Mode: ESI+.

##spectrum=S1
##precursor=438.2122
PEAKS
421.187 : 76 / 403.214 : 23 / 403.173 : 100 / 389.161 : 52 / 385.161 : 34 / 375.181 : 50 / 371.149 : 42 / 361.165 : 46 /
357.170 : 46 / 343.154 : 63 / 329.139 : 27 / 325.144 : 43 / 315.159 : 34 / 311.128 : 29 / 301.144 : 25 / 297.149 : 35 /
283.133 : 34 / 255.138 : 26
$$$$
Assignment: Likely formula C22H28O8 ([M+NH4]+, ion C22H32NO8+). RT 7.4 min.
Fragment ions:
- 421.187 C22H29O8+ loss of NH3
- 389.161 C21H25O7+ loss of CH7NO
- 375.181 C21H27O6+ loss of CH5NO2
- 371.149 C21H23O6+ loss of CH9NO2
- 361.165 C20H25O6+ loss of C2H7NO2
- 357.170 C21H25O5+ loss of CH7NO3
- 343.154 C20H23O5+ loss of C2H9NO3
- 329.139 C19H21O5+ loss of C3H11NO3
- 325.144 C20H21O4+ loss of C2H11NO4
- 315.159 C19H23O4+ loss of C3H9NO4
- 311.128 C19H19O4+ loss of C3H13NO4
- 301.144 C18H21O4+ loss of C4H11NO4
- 297.149 C19H21O3+ loss of C3H11NO5
- 255.138 C17H19O2+ loss of C5H13NO6

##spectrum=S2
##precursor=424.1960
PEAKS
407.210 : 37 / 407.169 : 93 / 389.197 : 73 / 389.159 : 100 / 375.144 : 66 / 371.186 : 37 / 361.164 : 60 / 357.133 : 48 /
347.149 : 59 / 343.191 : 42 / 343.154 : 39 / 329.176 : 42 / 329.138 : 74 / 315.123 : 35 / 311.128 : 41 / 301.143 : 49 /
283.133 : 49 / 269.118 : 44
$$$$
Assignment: Likely formula C21H26O8 ([M+NH4]+, ion C21H30NO8+). RT 7.4 min.

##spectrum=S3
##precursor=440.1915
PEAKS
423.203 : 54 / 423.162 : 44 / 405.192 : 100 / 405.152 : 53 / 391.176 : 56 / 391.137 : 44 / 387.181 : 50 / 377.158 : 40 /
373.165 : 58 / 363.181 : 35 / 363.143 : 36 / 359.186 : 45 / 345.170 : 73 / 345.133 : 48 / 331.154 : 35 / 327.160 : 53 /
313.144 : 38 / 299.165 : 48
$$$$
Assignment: Likely formula C21H26O9 ([M+NH4]+, ion C21H30NO9+). RT 7.5 min.

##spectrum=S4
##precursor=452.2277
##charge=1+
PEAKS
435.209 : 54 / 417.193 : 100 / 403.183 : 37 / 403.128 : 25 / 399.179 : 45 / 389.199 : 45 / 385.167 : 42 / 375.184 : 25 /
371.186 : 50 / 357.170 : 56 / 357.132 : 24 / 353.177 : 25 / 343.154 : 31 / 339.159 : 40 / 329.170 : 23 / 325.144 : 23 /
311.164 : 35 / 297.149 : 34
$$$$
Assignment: Likely formula C23H30O8 ([M+NH4]+, ion C23H34NO8+). RT 7.5 min.

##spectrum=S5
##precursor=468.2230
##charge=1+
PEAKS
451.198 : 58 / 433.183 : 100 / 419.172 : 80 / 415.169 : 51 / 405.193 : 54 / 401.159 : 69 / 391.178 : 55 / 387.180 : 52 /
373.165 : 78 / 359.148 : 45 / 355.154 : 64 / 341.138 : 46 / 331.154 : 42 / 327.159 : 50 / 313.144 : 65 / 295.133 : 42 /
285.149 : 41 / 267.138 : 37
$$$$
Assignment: Likely formula C23H30O9 ([M+NH4]+, ion C23H34NO9+). RT 7.5 min.
Fragment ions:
- 451.198 C23H31O9+ loss of NH3
- 419.172 C22H27O8+ loss of CH7NO
- 405.193 C22H29O7+ loss of CH5NO2
- 387.180 C22H27O6+ loss of CH7NO3
- 373.165 C21H25O6+ loss of C2H9NO3
- 341.138 C20H21O5+ loss of C3H13NO4
- 331.154 C19H23O5+ loss of C4H11NO4
- 327.159 C20H23O4+ loss of C3H11NO5
- 285.149 C18H21O3+ loss of C5H13NO6

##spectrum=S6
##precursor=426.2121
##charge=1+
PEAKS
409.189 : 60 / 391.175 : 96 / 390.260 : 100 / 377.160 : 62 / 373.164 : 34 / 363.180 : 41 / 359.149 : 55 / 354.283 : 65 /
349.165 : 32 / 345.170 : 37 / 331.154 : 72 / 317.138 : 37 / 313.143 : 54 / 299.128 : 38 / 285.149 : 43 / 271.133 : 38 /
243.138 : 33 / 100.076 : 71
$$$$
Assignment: Composition C21H32NO8+; not identified further. RT 7.5 min.
Fragment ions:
- 377.160 C20H25O7+ loss of CH7NO
- 373.164 C21H25O6+ loss of 2 H2O + NH3
- 363.180 C20H27O6+ loss of CH5NO2
- 359.149 C20H23O6+ loss of CH9NO2
- 349.165 C19H25O6+ loss of C2H7NO2
- 345.170 C20H25O5+ loss of CH7NO3
- 331.154 C19H23O5+ loss of C2H9NO3
- 317.138 C18H21O5+ loss of C3H11NO3
- 313.143 C19H21O4+ loss of C2H11NO4
- 299.128 C18H19O4+ loss of C3H13NO4
- 285.149 C18H21O3+ loss of C3H11NO5
- 243.138 C16H19O2+ loss of C5H13NO6

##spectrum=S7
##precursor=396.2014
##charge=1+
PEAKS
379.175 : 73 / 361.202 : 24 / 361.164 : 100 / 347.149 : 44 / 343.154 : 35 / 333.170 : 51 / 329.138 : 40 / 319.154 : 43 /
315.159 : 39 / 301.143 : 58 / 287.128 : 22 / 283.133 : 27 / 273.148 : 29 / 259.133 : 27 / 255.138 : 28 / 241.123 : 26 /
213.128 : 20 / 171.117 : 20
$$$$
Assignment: Likely formula C20H26O7 ([M+NH4]+, ion C20H30NO7+). RT 7.5 min.
Fragment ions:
- 379.175 C20H27O7+ loss of NH3
- 347.149 C19H23O6+ loss of CH7NO
- 333.170 C19H25O5+ loss of CH5NO2
- 329.138 C19H21O5+ loss of CH9NO2
- 319.154 C18H23O5+ loss of C2H7NO2
- 315.159 C19H23O4+ loss of CH7NO3
- 301.143 C18H21O4+ loss of C2H9NO3
- 287.128 C17H19O4+ loss of C3H11NO3
- 283.133 C18H19O3+ loss of C2H11NO4
- 259.133 C16H19O3+ loss of C4H11NO4
- 255.138 C17H19O2+ loss of C3H11NO5
- 213.128 C15H17O+ loss of C5H13NO6
- 171.117 C13H15+

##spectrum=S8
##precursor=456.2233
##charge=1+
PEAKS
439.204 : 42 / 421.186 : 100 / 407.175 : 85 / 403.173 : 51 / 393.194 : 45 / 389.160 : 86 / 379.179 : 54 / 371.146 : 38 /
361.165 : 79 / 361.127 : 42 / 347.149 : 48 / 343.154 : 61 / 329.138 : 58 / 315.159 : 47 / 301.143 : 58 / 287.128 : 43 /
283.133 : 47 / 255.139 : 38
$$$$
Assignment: Likely formula C22H30O9 ([M+NH4]+, ion C22H34NO9+). RT 7.5 min.

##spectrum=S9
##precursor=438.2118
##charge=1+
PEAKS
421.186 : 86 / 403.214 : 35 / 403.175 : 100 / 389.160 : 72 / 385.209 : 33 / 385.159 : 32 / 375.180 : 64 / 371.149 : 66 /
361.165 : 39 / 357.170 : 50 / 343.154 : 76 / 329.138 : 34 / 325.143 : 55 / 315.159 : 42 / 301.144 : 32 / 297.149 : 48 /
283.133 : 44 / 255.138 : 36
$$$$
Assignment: Likely formula C22H28O8 ([M+NH4]+, ion C22H32NO8+). Class: Prenol lipids. RT 7.5 min.
Fragment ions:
- 421.186 C22H29O8+ loss of NH3
- 389.160 C21H25O7+ loss of CH7NO
- 375.180 C21H27O6+ loss of CH5NO2
- 361.165 C20H25O6+ loss of C2H7NO2
- 357.170 C21H25O5+ loss of CH7NO3
- 343.154 C20H23O5+ loss of C2H9NO3
- 329.138 C19H21O5+ loss of C3H11NO3
- 325.143 C20H21O4+ loss of C2H11NO4
- 315.159 C19H23O4+ loss of C3H9NO4
- 301.144 C18H21O4+ loss of C4H11NO4
- 297.149 C19H21O3+ loss of C3H11NO5
- 255.138 C17H19O2+ loss of C5H13NO6

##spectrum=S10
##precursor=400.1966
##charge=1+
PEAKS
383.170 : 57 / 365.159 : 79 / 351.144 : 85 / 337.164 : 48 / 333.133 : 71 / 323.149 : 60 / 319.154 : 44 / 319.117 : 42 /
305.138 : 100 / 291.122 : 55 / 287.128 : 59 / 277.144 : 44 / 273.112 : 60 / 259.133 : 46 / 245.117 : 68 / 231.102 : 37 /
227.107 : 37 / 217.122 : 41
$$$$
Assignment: Likely formula C19H26O8 ([M+NH4]+, ion C19H30NO8+). RT 7.5 min.

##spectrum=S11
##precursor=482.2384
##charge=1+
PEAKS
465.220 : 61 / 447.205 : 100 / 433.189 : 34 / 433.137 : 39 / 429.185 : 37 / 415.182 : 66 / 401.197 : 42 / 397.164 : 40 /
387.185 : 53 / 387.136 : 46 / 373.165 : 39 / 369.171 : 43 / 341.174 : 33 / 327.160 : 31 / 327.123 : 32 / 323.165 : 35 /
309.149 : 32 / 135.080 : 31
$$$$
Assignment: Composition C24H36NO9+; not identified further. RT 7.6 min.

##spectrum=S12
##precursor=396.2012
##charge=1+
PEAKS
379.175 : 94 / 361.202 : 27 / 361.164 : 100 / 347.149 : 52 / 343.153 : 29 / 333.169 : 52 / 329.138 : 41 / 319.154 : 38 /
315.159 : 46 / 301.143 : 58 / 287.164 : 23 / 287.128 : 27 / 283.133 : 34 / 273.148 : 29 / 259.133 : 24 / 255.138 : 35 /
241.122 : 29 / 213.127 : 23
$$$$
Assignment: Likely formula C20H26O7 ([M+NH4]+, ion C20H30NO7+). RT 7.6 min.
Fragment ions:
- 379.175 C20H27O7+ loss of NH3
- 347.149 C19H23O6+ loss of CH7NO
- 333.169 C19H25O5+ loss of CH5NO2
- 329.138 C19H21O5+ loss of CH9NO2
- 319.154 C18H23O5+ loss of C2H7NO2
- 315.159 C19H23O4+ loss of CH7NO3
- 301.143 C18H21O4+ loss of C2H9NO3
- 287.128 C17H19O4+ loss of C3H11NO3
- 283.133 C18H19O3+ loss of C2H11NO4
- 273.148 C17H21O3+ loss of C3H9NO4
- 259.133 C16H19O3+ loss of C4H11NO4
- 213.127 C15H17O+ loss of C5H13NO6

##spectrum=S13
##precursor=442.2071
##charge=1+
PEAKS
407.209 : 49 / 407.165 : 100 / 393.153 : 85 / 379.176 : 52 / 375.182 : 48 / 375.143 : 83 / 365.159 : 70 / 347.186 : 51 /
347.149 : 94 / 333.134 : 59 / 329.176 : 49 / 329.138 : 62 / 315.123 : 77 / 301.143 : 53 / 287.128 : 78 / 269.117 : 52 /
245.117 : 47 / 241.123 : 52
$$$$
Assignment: Likely formula C21H28O9 ([M+NH4]+, ion C21H32NO9+). RT 7.6 min.
Fragment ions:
- 379.176 C20H27O7+ loss of CH5NO2
- 365.159 C19H25O7+ loss of C2H7NO2
- 347.186 C20H27O5+ loss of CH5NO4
- 347.149 C19H23O6+ loss of C2H9NO3
- 333.134 C18H21O6+ loss of C3H11NO3
- 329.176 C20H25O4+ loss of CH7NO5
- 329.138 C19H21O5+ loss of C2H11NO4
- 315.123 C18H19O5+ loss of C3H13NO4
- 301.143 C18H21O4+ loss of C3H11NO5
- 245.117 C15H17O3+ loss of C6H15NO6
- 241.123 C16H17O2+

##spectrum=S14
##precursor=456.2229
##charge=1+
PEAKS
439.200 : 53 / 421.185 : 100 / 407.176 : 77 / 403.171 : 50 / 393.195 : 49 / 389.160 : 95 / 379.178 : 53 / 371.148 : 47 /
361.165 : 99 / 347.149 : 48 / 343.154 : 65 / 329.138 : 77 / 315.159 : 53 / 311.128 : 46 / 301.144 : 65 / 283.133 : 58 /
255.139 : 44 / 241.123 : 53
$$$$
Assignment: Likely formula C22H30O9 ([M+NH4]+, ion C22H34NO9+). RT 7.6 min.

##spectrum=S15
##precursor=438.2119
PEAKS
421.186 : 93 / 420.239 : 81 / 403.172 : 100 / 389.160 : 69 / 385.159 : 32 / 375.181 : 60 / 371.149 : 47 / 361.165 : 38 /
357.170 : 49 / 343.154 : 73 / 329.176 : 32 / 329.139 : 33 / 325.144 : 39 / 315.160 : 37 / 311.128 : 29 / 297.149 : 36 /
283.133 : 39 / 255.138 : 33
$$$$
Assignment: Likely formula C22H28O8 ([M+NH4]+, ion C22H32NO8+). RT 7.6 min.
Fragment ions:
- 421.186 C22H29O8+ loss of NH3
- 389.160 C21H25O7+ loss of CH7NO
- 375.181 C21H27O6+ loss of CH5NO2
- 371.149 C21H23O6+ loss of CH9NO2
- 361.165 C20H25O6+ loss of C2H7NO2
- 357.170 C21H25O5+ loss of CH7NO3
- 343.154 C20H23O5+ loss of C2H9NO3
- 329.176 C20H25O4+ loss of C2H7NO4
- 329.139 C19H21O5+ loss of C3H11NO3
- 325.144 C20H21O4+ loss of C2H11NO4
- 315.160 C19H23O4+ loss of C3H9NO4
- 311.128 C19H19O4+ loss of C3H13NO4
- 297.149 C19H21O3+ loss of C3H11NO5
- 255.138 C17H19O2+ loss of C5H13NO6

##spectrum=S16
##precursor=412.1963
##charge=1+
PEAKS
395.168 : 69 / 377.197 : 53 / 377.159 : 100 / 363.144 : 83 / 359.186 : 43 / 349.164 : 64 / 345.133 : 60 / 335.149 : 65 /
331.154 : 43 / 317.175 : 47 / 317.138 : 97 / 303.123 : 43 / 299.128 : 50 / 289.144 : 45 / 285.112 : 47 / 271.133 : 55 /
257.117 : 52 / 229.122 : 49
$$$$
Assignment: Likely formula C20H26O8 ([M+NH4]+, ion C20H30NO8+). RT 7.6 min.
Fragment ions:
- 363.144 C19H23O7+ loss of CH7NO
- 345.133 C19H21O6+ loss of CH9NO2
- 335.149 C18H23O6+ loss of C2H7NO2
- 331.154 C19H23O5+ loss of CH7NO3
- 317.175 C19H25O4+ loss of CH5NO4
- 317.138 C18H21O5+ loss of C2H9NO3
- 303.123 C17H19O5+ loss of C3H11NO3
- 299.128 C18H19O4+ loss of C2H11NO4
- 289.144 C17H21O4+ loss of C3H9NO4
- 285.112 C17H17O4+ loss of C3H13NO4
- 271.133 C17H19O3+ loss of C3H11NO5
- 229.122 C15H17O2+ loss of C5H13NO6

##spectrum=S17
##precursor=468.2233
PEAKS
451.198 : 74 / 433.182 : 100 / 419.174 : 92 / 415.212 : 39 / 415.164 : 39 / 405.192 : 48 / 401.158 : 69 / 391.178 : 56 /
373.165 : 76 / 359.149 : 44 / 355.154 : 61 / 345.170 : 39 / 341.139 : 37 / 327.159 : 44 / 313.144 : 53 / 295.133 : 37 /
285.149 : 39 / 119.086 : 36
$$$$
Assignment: Likely formula C23H30O9 ([M+NH4]+, ion C23H34NO9+). RT 7.7 min.
Fragment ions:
- 451.198 C23H31O9+ loss of NH3
- 405.192 C22H29O7+ loss of CH5NO2
- 373.165 C21H25O6+ loss of C2H9NO3
- 359.149 C20H23O6+ loss of C3H11NO3
- 355.154 C21H23O5+ loss of C2H11NO4
- 345.170 C20H25O5+ loss of C3H9NO4
- 341.139 C20H21O5+ loss of C3H13NO4
- 327.159 C20H23O4+ loss of C3H11NO5
- 285.149 C18H21O3+ loss of C5H13NO6
- 119.086 C9H11+

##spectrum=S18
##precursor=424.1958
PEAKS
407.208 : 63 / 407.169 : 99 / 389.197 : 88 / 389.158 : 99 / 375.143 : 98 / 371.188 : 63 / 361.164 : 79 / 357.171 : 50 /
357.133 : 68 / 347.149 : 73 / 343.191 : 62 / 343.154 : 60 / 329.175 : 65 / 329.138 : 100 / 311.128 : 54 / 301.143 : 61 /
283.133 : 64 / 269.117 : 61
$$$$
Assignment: Likely formula C21H26O8 ([M+NH4]+, ion C21H30NO8+). RT 7.7 min.

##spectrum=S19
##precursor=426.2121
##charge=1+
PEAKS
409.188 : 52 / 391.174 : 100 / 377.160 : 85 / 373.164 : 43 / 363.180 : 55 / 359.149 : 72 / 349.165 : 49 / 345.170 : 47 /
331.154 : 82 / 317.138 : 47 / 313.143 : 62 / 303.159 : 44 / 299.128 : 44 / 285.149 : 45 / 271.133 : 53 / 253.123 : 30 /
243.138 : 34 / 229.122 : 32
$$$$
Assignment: Likely formula C21H28O8 ([M+NH4]+, ion C21H32NO8+). RT 7.7 min.
Fragment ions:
- 409.188 C21H29O8+ loss of NH3
- 377.160 C20H25O7+ loss of CH7NO
- 373.164 C21H25O6+ loss of 2 H2O + NH3
- 363.180 C20H27O6+ loss of CH5NO2
- 359.149 C20H23O6+ loss of CH9NO2
- 349.165 C19H25O6+ loss of C2H7NO2
- 345.170 C20H25O5+ loss of CH7NO3
- 331.154 C19H23O5+ loss of C2H9NO3
- 317.138 C18H21O5+ loss of C3H11NO3
- 313.143 C19H21O4+ loss of C2H11NO4
- 303.159 C18H23O4+ loss of C3H9NO4
- 299.128 C18H19O4+ loss of C3H13NO4
- 285.149 C18H21O3+ loss of C3H11NO5
- 243.138 C16H19O2+ loss of C5H13NO6
- 229.122 C15H17O2+ loss of C6H15NO6

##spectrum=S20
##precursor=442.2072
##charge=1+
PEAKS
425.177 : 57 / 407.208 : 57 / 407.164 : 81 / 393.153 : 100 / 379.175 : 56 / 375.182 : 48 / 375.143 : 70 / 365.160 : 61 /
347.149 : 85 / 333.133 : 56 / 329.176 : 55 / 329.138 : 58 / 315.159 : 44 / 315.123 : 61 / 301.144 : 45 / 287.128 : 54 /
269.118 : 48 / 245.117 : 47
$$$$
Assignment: Likely formula C21H28O9 ([M+NH4]+, ion C21H32NO9+). RT 7.7 min.
Fragment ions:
- 379.175 C20H27O7+ loss of CH5NO2
- 365.160 C19H25O7+ loss of C2H7NO2
- 347.149 C19H23O6+ loss of C2H9NO3
- 333.133 C18H21O6+ loss of C3H11NO3
- 329.176 C20H25O4+ loss of CH7NO5
- 329.138 C19H21O5+ loss of C2H11NO4
- 315.159 C19H23O4+ loss of C2H9NO5
- 315.123 C18H19O5+ loss of C3H13NO4
- 301.144 C18H21O4+ loss of C3H11NO5

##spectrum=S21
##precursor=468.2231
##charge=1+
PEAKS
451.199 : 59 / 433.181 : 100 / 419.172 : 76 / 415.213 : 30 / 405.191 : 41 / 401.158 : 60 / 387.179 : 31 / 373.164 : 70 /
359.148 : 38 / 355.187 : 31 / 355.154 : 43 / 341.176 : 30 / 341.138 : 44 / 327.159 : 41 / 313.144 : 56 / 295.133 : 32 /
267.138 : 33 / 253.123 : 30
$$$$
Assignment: Likely formula C23H30O9 ([M+NH4]+, ion C23H34NO9+). RT 7.8 min.
Fragment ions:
- 451.199 C23H31O9+ loss of NH3
- 419.172 C22H27O8+ loss of CH7NO
- 405.191 C22H29O7+ loss of CH5NO2
- 373.164 C21H25O6+ loss of C2H9NO3
- 341.176 C21H25O4+ loss of C2H9NO5
- 341.138 C20H21O5+ loss of C3H13NO4
- 327.159 C20H23O4+ loss of C3H11NO5
- 253.123 C17H17O2+

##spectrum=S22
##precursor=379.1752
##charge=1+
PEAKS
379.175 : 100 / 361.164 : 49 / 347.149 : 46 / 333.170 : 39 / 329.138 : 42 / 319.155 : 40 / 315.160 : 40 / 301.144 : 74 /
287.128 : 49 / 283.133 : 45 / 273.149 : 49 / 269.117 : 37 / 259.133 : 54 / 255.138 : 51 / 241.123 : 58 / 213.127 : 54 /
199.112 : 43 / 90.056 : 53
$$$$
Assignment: Likely formula C20H26O7 ([M+H]+, ion C20H27O7+). RT 7.8 min.
Fragment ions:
- 379.175 C20H27O7+ (precursor)
- 347.149 C19H23O6+ loss of CH4O
- 333.170 C19H25O5+ loss of CH2O2
- 329.138 C19H21O5+ loss of CH6O2
- 319.155 C18H23O5+ loss of C2H4O2
- 315.160 C19H23O4+ loss of CH2O2 + H2O
- 301.144 C18H21O4+ loss of C2H6O3
- 287.128 C17H19O4+ loss of C3H8O3
- 283.133 C18H19O3+ loss of C2H8O4
- 273.149 C17H21O3+ loss of C3H6O4
- 269.117 C17H17O3+ loss of C3H10O4
- 259.133 C16H19O3+ loss of C4H8O4
- 255.138 C17H19O2+ loss of C3H8O5
- 241.123 C16H17O2+ loss of C4H10O5
- 213.127 C15H17O+ loss of C5H10O6
- 199.112 C14H15O+ loss of C6H12O6

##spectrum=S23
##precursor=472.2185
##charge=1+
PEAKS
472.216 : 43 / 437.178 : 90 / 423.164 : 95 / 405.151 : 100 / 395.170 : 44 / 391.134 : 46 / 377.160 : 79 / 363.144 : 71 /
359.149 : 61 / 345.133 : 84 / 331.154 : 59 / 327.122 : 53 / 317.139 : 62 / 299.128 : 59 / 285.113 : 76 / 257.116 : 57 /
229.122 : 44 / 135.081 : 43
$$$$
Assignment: Likely formula C22H30O10 ([M+NH4]+, ion C22H34NO10+). RT 7.8 min.
Fragment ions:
- 472.216 C22H34NO10+ (precursor)
- 395.170 C20H27O8+ loss of C2H7NO2
- 377.160 C20H25O7+ loss of C2H9NO3
- 363.144 C19H23O7+ loss of C3H11NO3
- 345.133 C19H21O6+ loss of C3H13NO4
- 331.154 C19H23O5+ loss of C3H11NO5
- 327.122 C19H19O5+ loss of C3H15NO5
- 229.122 C15H17O2+
- 135.081 C9H11O+

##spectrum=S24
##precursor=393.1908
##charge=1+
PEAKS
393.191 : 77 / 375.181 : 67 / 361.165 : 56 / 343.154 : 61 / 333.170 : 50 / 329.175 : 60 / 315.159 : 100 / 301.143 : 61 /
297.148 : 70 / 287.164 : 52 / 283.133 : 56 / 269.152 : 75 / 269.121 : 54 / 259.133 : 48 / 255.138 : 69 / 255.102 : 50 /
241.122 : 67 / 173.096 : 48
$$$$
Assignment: Likely formula C21H28O7 ([M+H]+, ion C21H29O7+). RT 7.8 min.
Fragment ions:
- 393.191 C21H29O7+ (precursor)
- 375.181 C21H27O6+ loss of H2O
- 361.165 C20H25O6+ loss of CH4O
- 343.154 C20H23O5+ loss of CH6O2
- 333.170 C19H25O5+ loss of C2H4O2
- 329.175 C20H25O4+ loss of CH2O2 + H2O
- 315.159 C19H23O4+ loss of C2H6O3
- 301.143 C18H21O4+ loss of C3H8O3
- 297.148 C19H21O3+ loss of C2H8O4
- 287.164 C18H23O3+ loss of C3H6O4
- 283.133 C18H19O3+ loss of C3H10O4
- 259.133 C16H19O3+ loss of C5H10O4
- 255.138 C17H19O2+ loss of C4H10O5
- 241.122 C16H17O2+ loss of C5H12O5
- 173.096 C12H13O+

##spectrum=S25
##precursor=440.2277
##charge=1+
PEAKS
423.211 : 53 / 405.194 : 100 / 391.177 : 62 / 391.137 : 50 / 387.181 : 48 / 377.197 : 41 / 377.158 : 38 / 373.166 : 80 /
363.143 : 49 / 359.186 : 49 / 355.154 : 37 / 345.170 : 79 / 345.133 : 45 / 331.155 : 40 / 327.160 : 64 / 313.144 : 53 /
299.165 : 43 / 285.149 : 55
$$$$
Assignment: Likely formula C22H30O8 ([M+NH4]+, ion C22H34NO8+). RT 7.8 min.
Fragment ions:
- 391.177 C21H27O7+ loss of CH7NO
- 387.181 C22H27O6+ loss of 2 H2O + NH3
- 377.197 C21H29O6+ loss of CH5NO2
- 373.166 C21H25O6+ loss of CH9NO2
- 359.186 C21H27O5+ loss of CH7NO3
- 355.154 C21H23O5+ loss of CH11NO3
- 345.170 C20H25O5+ loss of C2H9NO3
- 331.155 C19H23O5+ loss of C3H11NO3
- 327.160 C20H23O4+ loss of C2H11NO4
- 313.144 C19H21O4+ loss of C3H13NO4
- 299.165 C19H23O3+ loss of C3H11NO5

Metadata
Source given for the study: environmental samples
Mass spectrometer: Q Exactive
Preparation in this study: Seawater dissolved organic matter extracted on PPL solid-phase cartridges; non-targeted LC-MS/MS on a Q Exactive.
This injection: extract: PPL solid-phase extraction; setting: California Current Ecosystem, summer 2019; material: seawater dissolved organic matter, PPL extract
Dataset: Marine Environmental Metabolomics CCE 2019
